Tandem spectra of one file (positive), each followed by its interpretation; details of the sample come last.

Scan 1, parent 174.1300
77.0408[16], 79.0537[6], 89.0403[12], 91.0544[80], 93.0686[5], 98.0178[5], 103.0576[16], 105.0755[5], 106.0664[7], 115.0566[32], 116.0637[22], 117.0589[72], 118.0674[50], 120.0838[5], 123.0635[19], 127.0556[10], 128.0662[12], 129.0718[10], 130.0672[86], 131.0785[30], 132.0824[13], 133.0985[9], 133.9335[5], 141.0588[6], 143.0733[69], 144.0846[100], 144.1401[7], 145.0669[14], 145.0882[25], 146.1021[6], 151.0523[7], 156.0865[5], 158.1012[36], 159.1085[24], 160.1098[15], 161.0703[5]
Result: Ion formula probably C12H16N+. A better scan would help confirm this. Some main peaks are unassigned, so the spectrum may be mixed. RT 6.5 min.

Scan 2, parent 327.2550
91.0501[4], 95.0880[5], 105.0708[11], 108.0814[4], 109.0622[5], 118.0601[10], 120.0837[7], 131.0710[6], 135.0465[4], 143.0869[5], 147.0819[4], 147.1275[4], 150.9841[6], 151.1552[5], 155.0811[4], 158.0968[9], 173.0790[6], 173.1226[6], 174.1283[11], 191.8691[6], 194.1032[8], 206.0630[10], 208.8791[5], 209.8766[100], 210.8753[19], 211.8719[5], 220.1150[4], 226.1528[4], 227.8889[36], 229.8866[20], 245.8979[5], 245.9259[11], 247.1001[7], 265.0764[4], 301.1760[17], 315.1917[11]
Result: Small ions: 174.1283 C12H16N+, 158.0968 C11H12N+, 105.0708 C8H9+. Formula: undetermined. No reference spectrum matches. RT 6.5 min.

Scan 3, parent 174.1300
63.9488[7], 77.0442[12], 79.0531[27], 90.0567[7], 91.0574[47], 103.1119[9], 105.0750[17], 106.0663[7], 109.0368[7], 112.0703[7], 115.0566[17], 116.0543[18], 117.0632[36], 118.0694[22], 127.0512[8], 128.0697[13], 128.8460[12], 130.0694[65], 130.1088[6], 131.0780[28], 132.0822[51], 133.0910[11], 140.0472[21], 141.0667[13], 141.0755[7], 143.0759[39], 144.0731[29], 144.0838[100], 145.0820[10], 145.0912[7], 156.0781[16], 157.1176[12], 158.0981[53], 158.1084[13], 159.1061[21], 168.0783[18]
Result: Ion formula probably C12H16N+. A better scan would help confirm this. Some main peaks are unassigned, so the spectrum may be mixed. RT 6.4 min.

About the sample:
Source: Bacillus velezensis and Burkholderia glumae
Instrument: Xevo G2 Q-Tof
Preparation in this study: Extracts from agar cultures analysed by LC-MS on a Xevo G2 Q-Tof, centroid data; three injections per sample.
Study design: Bacillus velezensis was grown alone and in co-culture with the pathogens Burkholderia glumae, Gaeumannomyces graminis and Rhizoctonia solani on LB or PDA. Extracts from monocultures, co-culture zones and interaction zones were compared with medium blanks to study metabolites produced during antagonism.
This injection: setting: co-culture zone, pathogen side; treatment: co-culture with B. glumae
Data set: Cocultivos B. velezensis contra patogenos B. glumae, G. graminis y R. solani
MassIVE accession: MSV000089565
